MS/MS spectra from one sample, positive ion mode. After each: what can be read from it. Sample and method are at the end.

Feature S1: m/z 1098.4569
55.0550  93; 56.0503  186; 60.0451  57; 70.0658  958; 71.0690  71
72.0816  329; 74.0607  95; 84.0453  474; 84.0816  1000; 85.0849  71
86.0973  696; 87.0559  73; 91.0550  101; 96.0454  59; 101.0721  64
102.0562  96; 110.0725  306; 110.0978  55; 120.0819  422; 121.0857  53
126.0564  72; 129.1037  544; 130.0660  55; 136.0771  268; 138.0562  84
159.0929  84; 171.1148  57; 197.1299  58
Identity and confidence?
By mass alone: 120.0819 C8H10N+, 110.0978 C7H12N+, 102.0562 C4H8NO2+, 101.0721 C4H9N2O+, 91.0550 C7H7+, 87.0559 C3H7N2O+, 86.0973 C5H12N+, 84.0816 C5H10N+, 84.0453 C4H6NO+, 74.0607 C3H8NO+, 72.0816 C4H10N+, 70.0658 C4H8N+, 60.0451 C2H6NO+, 56.0503 C3H6N+, 55.0550 C4H7+. Commonly read as 120.0819 (phenylalanine immonium), 86.0973 (leucine or isoleucine immonium), 84.0816 (lysine or pipecolate immonium), though other structures fit. RT 5.3 min.

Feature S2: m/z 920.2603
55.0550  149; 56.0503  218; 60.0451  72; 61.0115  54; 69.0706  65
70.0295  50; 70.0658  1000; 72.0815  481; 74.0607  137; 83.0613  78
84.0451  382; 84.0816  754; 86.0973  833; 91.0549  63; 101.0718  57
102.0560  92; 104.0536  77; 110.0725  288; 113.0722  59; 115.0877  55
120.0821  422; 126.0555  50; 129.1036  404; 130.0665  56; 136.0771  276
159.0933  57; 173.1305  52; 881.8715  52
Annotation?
By mass alone: 130.0665 C9H8N+, 120.0821 C8H10N+, 115.0877 C5H11N2O+, 113.0722 C5H9N2O+, 102.0560 C4H8NO2+, 101.0718 C4H9N2O+, 91.0549 C7H7+, 86.0973 C5H12N+, 84.0816 C5H10N+, 84.0451 C4H6NO+, 83.0613 C4H7N2+, 74.0607 C3H8NO+, 72.0815 C4H10N+, 70.0658 C4H8N+, 69.0706 C5H9+, 60.0451 C2H6NO+, 56.0503 C3H6N+, 55.0550 C4H7+. Commonly read as 120.0821 (phenylalanine immonium), 86.0973 (leucine or isoleucine immonium), 84.0816 (lysine or pipecolate immonium), though other structures fit. RT 5.3 min.

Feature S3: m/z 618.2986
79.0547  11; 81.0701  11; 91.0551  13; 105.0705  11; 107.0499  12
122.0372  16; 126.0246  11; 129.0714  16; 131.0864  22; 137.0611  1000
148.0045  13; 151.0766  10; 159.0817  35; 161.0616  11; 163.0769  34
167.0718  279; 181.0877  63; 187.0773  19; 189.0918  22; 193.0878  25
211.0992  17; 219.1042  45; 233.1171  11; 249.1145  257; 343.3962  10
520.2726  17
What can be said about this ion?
Tentative formulas, best first: C25H48NO16+, score 0.10; C32H44NO11+, score 0.09. RT 5.3 min.

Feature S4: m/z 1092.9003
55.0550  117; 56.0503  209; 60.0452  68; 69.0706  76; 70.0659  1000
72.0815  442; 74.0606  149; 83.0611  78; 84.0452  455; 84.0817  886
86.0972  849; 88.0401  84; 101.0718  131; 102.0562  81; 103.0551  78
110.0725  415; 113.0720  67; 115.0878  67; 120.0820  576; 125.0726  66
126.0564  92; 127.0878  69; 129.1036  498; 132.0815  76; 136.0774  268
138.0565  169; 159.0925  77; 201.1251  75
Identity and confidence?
By mass alone: 120.0820 C8H10N+, 115.0878 C5H11N2O+, 113.0720 C5H9N2O+, 103.0551 C8H7+, 102.0562 C4H8NO2+, 101.0718 C4H9N2O+, 88.0401 C3H6NO2+, 86.0972 C5H12N+, 84.0817 C5H10N+, 84.0452 C4H6NO+, 83.0611 C4H7N2+, 74.0606 C3H8NO+, 72.0815 C4H10N+, 70.0659 C4H8N+, 69.0706 C5H9+, 60.0452 C2H6NO+, 56.0503 C3H6N+, 55.0550 C4H7+. Commonly read as 120.0820 (phenylalanine immonium), 86.0972 (leucine or isoleucine immonium), 84.0817 (lysine or pipecolate immonium), though other structures fit. RT 5.4 min.

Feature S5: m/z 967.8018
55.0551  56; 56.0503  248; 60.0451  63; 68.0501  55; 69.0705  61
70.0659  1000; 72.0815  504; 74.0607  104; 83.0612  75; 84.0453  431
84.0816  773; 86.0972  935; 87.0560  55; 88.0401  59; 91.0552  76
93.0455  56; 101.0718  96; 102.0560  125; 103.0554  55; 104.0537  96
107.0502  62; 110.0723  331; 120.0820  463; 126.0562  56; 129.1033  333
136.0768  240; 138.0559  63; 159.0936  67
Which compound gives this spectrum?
By mass alone: 120.0820 C8H10N+, 103.0554 C8H7+, 102.0560 C4H8NO2+, 101.0718 C4H9N2O+, 91.0552 C7H7+, 88.0401 C3H6NO2+, 87.0560 C3H7N2O+, 86.0972 C5H12N+, 84.0816 C5H10N+, 84.0453 C4H6NO+, 83.0612 C4H7N2+, 74.0607 C3H8NO+, 72.0815 C4H10N+, 70.0659 C4H8N+, 69.0705 C5H9+, 68.0501 C4H6N+, 60.0451 C2H6NO+, 56.0503 C3H6N+, 55.0551 C4H7+. Commonly read as 120.0820 (phenylalanine immonium), 86.0972 (leucine or isoleucine immonium), 84.0816 (lysine or pipecolate immonium), though other structures fit. RT 5.4 min.

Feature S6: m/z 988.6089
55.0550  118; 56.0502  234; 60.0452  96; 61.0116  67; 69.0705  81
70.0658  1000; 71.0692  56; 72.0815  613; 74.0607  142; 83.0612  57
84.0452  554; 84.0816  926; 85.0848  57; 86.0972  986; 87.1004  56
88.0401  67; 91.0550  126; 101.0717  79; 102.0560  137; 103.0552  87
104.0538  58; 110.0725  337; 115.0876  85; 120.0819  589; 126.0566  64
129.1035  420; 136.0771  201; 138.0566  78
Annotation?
Tentative composition C50H90N3O12S2+. This ion alone may not settle the call. RT 5.4 min.
Annotated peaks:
  m/z 55.0550 C4H7+
  m/z 56.0502 C3H6N+
  m/z 60.0452 C2H6NO+
  m/z 61.0116 C2H5S+
  m/z 69.0705 C5H9+
  m/z 70.0658 C4H8N+
  m/z 72.0815 C4H10N+
  m/z 74.0607 C3H8NO+
  m/z 83.0612 C4H7N2+
  m/z 84.0452 C4H6NO+
  m/z 84.0816 C5H10N+
  m/z 86.0972 C5H12N+
  m/z 88.0401 C3H6NO2+
  m/z 91.0550 C7H7+
  m/z 101.0717 C4H9N2O+
  m/z 102.0560 C4H8NO2+
  m/z 103.0552 C8H7+
  m/z 104.0538 C4H10NS+
  m/z 110.0725 C5H8N3+
  m/z 115.0876 C5H11N2O+
  m/z 120.0819 C8H10N+
  m/z 126.0566 C6H8NO2+
  m/z 129.1035 C6H13N2O+
  m/z 136.0771 C8H10NO+
  m/z 138.0566 C7H8NO2+

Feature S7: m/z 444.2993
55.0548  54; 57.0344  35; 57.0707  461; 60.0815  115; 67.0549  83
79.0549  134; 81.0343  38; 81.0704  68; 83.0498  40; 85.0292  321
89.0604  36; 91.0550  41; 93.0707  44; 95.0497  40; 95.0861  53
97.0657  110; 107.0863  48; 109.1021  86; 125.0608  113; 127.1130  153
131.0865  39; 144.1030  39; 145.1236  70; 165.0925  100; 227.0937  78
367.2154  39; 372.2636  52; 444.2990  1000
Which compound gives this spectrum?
Ion C23H42NO7+, likely [M+H]+ of C23H41NO7; structure open. Class: Fatty Acyls. RT 5.5 min.
Annotated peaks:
  m/z 55.0548 C4H7+
  m/z 57.0344 C3H5O+
  m/z 57.0707 C4H9+
  m/z 60.0815 C3H10N+
  m/z 67.0549 C5H7+
  m/z 79.0549 C6H7+
  m/z 81.0343 C5H5O+
  m/z 81.0704 C6H9+
  m/z 83.0498 C5H7O+
  m/z 85.0292 C4H5O2+
  m/z 89.0604 C4H9O2+
  m/z 91.0550 C7H7+
  m/z 93.0707 C7H9+
  m/z 95.0497 C6H7O+
  m/z 95.0861 C7H11+
  m/z 97.0657 C6H9O+
  m/z 107.0863 C8H11+
  m/z 109.1021 C8H13+
  m/z 125.0608 C7H9O2+
  m/z 127.1130 C8H15O+
  m/z 131.0865 C10H11+
  m/z 144.1030 C7H14NO2+
  m/z 145.1236 C8H17O2+
  m/z 165.0925 C10H13O2+
  m/z 227.0937 C11H15O5+
  m/z 367.2154 C20H31O6+ (C3H11NO lost)
  m/z 444.2990 C23H42NO7+ precursor

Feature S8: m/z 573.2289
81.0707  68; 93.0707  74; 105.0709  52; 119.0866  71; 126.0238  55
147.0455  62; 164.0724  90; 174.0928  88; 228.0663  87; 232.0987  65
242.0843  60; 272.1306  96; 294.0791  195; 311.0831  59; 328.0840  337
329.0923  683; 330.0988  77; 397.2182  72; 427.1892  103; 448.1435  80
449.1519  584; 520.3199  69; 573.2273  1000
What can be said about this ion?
By mass alone: 119.0866 C9H11+, 105.0709 C8H9+, 93.0707 C7H9+, 81.0707 C6H9+. RT 5.7 min.

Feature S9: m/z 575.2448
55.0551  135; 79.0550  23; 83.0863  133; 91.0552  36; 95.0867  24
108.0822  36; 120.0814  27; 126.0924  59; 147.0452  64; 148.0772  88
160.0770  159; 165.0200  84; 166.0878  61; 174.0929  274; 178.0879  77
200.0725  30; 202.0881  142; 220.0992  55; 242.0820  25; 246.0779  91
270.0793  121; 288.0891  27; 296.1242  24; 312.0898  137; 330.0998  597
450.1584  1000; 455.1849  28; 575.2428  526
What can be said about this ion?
By mass alone: 83.0863 C6H11+, 55.0551 C4H7+. RT 5.8 min.

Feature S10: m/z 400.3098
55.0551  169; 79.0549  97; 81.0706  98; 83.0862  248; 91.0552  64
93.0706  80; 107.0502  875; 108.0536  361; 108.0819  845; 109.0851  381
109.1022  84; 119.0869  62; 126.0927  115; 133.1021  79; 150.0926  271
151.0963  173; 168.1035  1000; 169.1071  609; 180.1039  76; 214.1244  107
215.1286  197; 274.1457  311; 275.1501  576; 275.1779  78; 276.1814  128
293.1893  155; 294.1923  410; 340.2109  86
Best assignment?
By mass alone: 119.0869 C9H11+, 109.1022 C8H13+, 108.0819 C7H10N+, 93.0706 C7H9+, 91.0552 C7H7+, 83.0862 C6H11+, 81.0706 C6H9+, 79.0549 C6H7+, 55.0551 C4H7+. Tentative formulas, best first: C22H42NO5+, score 0.09. RT 5.9 min.

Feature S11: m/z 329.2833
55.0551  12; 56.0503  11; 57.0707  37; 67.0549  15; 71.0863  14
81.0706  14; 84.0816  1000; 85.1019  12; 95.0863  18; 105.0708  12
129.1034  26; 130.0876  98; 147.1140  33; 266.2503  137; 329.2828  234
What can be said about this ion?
Tentatively Lauroyl Lysine, CCCCCCCCCCCC(=O)NCCCCC(N)C(=O)O or a related isomer (C18H36N2O3, [M+H]+). RT 6.0 min.
Chance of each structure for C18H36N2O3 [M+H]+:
  65% Lauroyl Lysine, CCCCCCCCCCCC(=O)NCCCCC(N)C(=O)O
  10% Lys-C12:0, CCCCCCCCCCCC(=O)NC(CCCCN)C(=O)O
  25% other
Annotated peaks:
  m/z 84.0816 C5H10N+
  m/z 130.0876 C6H12NO2+
  m/z 266.2503 C17H32NO+ (CH5NO2 lost)
  m/z 329.2828 C18H37N2O3+ precursor

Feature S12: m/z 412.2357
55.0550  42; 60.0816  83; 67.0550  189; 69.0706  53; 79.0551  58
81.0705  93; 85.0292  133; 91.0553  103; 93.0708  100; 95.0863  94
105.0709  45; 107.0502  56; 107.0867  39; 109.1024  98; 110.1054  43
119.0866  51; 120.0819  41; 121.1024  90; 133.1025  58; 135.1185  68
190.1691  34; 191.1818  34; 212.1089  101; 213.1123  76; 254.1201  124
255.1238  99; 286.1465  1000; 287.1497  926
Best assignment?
By mass alone: 135.1185 C10H15+, 133.1025 C10H13+, 121.1024 C9H13+, 119.0866 C9H11+, 109.1024 C8H13+, 95.0863 C7H11+, 93.0708 C7H9+, 91.0553 C7H7+, 85.0292 C4H5O2+, 81.0705 C6H9+, 79.0551 C6H7+, 69.0706 C5H9+, 67.0550 C5H7+, 60.0816 C3H10N+. RT 6.2 min.

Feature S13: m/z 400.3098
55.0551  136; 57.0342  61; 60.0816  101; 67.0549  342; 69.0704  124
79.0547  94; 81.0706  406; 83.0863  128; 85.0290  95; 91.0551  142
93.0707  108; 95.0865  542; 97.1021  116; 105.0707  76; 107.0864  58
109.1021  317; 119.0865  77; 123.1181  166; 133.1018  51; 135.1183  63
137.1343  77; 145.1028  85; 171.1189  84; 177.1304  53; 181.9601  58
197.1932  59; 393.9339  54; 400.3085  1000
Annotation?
Ion C22H42NO5+, likely [M+H]+ of C22H41NO5; structure open. RT 6.3 min.
Annotated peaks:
  m/z 55.0551 C4H7+
  m/z 57.0342 C3H5O+
  m/z 60.0816 C3H10N+
  m/z 67.0549 C5H7+
  m/z 69.0704 C5H9+
  m/z 79.0547 C6H7+
  m/z 81.0706 C6H9+
  m/z 83.0863 C6H11+
  m/z 85.0290 C4H5O2+
  m/z 91.0551 C7H7+
  m/z 93.0707 C7H9+
  m/z 95.0865 C7H11+
  m/z 97.1021 C7H13+
  m/z 105.0707 C8H9+
  m/z 107.0864 C8H11+
  m/z 109.1021 C8H13+
  m/z 119.0865 C9H11+
  m/z 123.1181 C9H15+
  m/z 133.1018 C10H13+
  m/z 135.1183 C10H15+
  m/z 137.1343 C10H17+
  m/z 145.1028 C11H13+
  m/z 171.1189 C13H15+
  m/z 177.1304 C12H17O+
  m/z 197.1932 C13H25O+
  m/z 400.3085 C22H42NO5+ precursor

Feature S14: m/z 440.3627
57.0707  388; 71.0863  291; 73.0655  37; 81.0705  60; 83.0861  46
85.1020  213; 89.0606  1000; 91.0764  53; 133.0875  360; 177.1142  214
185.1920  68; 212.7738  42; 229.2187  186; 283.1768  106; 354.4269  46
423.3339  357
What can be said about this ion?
Tentatively CCCCCCCCCCOCCOCCOCCOCCOCCOCCO or a related isomer (C22H46O7, [M+NH4]+). Class: Organooxygen compounds. RT 7.6 min.
Chance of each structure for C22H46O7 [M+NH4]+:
  63% CCCCCCCCCCOCCOCCOCCOCCOCCOCCO
  6% CC(C)CCCCCCCOCCOCCOCCOCCOCCOCCO
  31% other
Annotated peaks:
  m/z 57.0707 C4H9+
  m/z 71.0863 C5H11+
  m/z 81.0705 C6H9+
  m/z 83.0861 C6H11+
  m/z 85.1020 C6H13+
  m/z 89.0606 C4H9O2+
  m/z 91.0764 C4H11O2+
  m/z 133.0875 C6H13O3+
  m/z 177.1142 C8H17O4+
  m/z 185.1920 C12H25O+
  m/z 229.2187 C14H29O2+
  m/z 283.1768 C12H27O7+
  m/z 423.3339 C22H47O7+ (NH3 lost)

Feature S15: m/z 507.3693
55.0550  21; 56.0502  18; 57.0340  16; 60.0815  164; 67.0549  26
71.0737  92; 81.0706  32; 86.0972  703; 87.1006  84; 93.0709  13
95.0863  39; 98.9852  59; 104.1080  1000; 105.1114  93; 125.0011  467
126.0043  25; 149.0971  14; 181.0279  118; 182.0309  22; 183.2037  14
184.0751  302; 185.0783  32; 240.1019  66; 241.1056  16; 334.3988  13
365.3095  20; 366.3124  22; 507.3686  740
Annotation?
Likely the lipid LPC O-18:2 (C26H52NO6P, [M+H]+). What was isolated is the M+1 isotope of that ion. RT 7.9 min.

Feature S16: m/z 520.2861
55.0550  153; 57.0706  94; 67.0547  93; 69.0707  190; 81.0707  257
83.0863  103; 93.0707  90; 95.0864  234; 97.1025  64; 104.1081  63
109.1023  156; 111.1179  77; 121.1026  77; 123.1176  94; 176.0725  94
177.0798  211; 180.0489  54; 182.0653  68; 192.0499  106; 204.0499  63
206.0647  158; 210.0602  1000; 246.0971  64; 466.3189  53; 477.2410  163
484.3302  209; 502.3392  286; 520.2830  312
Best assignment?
By mass alone: 121.1026 C9H13+, 111.1179 C8H15+, 109.1023 C8H13+, 104.1081 C5H14NO+, 97.1025 C7H13+, 95.0864 C7H11+, 93.0707 C7H9+, 83.0863 C6H11+, 81.0707 C6H9+, 69.0707 C5H9+, 67.0547 C5H7+, 57.0706 C4H9+, 55.0550 C4H7+. RT 8.2 min.

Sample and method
Organism: Mus musculus
MS platform: Q Exactive
Study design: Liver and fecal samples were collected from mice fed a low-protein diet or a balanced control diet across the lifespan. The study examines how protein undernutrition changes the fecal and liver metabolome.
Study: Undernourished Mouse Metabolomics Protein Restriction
Keywords: mouse fecal metabolome, undernourished mice
Repository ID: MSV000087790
